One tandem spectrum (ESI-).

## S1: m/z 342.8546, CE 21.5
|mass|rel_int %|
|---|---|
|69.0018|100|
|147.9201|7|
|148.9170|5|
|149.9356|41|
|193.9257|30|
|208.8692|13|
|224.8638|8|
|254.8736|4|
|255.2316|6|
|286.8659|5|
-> Reads as inorganic or metal-containing ion. This scan alone may not settle the call. RT 15.9 min.

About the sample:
Organism or sample type: Solanum lycopersicum
MS platform: Thermo Q Exactive Plus Orbitrap
Run details: material: roots; treatment: hypoxia (48 h waterlogging); strain: Moneymaker; method: C30 reversed phase, negative mode; extract: isopropanol/chloroform/methanol lipid extraction
Title: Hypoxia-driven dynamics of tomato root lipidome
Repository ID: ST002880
